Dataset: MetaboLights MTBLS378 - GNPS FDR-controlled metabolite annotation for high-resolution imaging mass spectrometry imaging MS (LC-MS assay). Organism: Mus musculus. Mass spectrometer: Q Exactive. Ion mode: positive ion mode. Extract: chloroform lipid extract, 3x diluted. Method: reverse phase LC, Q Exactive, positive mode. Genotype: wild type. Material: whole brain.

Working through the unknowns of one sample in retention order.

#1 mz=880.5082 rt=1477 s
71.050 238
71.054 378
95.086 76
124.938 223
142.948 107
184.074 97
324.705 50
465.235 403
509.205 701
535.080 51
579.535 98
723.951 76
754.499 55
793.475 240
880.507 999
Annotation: By mass alone: 95.086 C7H11+, 71.050 C4H7O+.

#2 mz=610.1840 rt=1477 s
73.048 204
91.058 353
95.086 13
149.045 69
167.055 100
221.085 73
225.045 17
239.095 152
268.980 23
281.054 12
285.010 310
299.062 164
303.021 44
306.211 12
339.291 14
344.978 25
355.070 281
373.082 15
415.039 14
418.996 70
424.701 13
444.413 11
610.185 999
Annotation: Reads as siloxane background ion. Confidence 0.95.

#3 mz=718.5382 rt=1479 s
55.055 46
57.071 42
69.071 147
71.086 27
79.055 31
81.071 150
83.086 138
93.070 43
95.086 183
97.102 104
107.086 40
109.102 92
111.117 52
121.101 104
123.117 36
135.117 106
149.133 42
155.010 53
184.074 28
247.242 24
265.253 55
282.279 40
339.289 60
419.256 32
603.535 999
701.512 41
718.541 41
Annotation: Ion formula C39H77NO8P+; adduct and structure open.

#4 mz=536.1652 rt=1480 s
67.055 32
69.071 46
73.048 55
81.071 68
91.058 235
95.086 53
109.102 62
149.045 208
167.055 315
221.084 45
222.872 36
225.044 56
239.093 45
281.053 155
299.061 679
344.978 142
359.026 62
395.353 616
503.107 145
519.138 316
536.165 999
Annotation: By mass alone: 149.045 C5H9O5+, 109.102 C8H13+, 95.086 C7H11+, 81.071 C6H9+, 69.071 C5H9+.

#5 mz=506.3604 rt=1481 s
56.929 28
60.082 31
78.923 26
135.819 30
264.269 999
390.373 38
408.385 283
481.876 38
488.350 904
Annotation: Likely the lipid CerP 26:1;O2 (C26H52NO6P, [M+H]+). Confidence 0.80.
Fragment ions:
264.269 C18H34N+
408.385 C26H50NO2+ (H3PO4 lost)
488.350 C26H51NO5P+ (H2O lost)

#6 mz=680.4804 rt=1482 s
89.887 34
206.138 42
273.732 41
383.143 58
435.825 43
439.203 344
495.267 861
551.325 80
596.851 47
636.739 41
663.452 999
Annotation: Best ion formula, uncertain: C42H67NO4P+. The call may need more than this one scan.

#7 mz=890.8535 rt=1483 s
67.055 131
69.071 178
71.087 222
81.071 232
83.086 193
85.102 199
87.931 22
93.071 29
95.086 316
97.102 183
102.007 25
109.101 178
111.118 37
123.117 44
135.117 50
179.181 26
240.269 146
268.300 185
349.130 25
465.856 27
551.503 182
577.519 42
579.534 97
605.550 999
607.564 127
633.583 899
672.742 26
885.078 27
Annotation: Best ion formula, uncertain: C57H112NO5+.
Fragment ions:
67.055 C5H7+
69.071 C5H9+
71.087 C5H11+
81.071 C6H9+
83.086 C6H11+
85.102 C6H13+
95.086 C7H11+
97.102 C7H13+
109.101 C8H13+
123.117 C9H15+
135.117 C10H15+
240.269 C16H34N+
268.300 C18H38N+
577.519 C37H69O4+
605.550 C39H73O4+
633.583 C41H77O4+

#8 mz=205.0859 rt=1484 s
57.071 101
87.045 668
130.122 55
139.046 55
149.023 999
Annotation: Likely Monobutyl phthalate, CCCCOC(=O)c1ccccc1C(=O)O or a close isomer (C12H14O4, [M+H-H2O]+). Confidence 0.80.
Possible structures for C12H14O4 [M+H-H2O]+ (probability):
Monobutyl phthalate, CCCCOC(=O)c1ccccc1C(=O)O 0.47
other 0.53
Fragment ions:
57.071 C4H9+
87.045 C4H7O2+
149.023 C8H5O3+ (C4H8 lost)
